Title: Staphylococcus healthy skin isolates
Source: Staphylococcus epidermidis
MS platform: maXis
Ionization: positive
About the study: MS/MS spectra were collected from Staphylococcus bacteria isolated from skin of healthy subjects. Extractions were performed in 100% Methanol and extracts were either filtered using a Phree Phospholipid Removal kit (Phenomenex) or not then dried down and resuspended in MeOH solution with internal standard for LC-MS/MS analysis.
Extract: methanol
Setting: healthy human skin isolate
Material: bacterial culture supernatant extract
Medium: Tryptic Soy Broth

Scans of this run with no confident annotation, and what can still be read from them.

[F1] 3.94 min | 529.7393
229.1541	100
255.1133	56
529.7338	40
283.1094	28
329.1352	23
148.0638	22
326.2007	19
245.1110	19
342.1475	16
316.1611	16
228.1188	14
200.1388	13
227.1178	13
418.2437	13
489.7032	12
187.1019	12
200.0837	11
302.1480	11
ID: Unassigned.

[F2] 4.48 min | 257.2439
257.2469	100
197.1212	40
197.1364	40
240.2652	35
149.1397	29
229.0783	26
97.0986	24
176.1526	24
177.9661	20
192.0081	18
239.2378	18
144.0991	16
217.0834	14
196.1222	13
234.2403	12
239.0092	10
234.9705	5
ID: Ion formula probably C16H33O2+. A better scan would help confirm this. Some main peaks are unassigned, so the spectrum may be mixed.

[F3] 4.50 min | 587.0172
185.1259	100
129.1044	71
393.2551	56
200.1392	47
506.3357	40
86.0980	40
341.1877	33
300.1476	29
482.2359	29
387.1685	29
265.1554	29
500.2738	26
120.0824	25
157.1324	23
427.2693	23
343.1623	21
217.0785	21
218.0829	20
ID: Fragments with one fitting formula: 86.0980 C5H12N+.

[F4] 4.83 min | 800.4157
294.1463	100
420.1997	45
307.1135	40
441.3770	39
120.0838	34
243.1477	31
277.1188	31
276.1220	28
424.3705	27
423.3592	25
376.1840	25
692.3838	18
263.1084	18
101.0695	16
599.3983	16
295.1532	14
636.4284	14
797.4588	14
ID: Fragments with one fitting formula: 101.0695 C4H9N2O+.

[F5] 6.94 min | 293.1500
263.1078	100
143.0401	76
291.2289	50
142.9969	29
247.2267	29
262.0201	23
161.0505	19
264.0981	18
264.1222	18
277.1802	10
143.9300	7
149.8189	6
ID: Ion formula probably C18H22NaO2+. This ion alone may not settle the call. Some main peaks are unassigned, so the spectrum may be mixed.

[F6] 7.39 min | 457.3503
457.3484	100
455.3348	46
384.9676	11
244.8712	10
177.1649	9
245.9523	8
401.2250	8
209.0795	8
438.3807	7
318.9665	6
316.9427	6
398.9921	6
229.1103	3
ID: Candidate ion formulas, none certain: C26H49O6+ (score 0.08, explains 35%).

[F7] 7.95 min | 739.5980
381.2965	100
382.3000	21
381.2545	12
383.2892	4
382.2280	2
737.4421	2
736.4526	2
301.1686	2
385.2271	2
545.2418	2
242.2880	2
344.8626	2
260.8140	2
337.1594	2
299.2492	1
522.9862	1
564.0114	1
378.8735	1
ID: Ion formula probably C42H84NaO8+. A better scan would help confirm this.

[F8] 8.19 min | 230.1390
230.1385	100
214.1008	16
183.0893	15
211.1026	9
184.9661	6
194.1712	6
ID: Ion formula probably C12H16N5+. This ion alone may not settle the call.
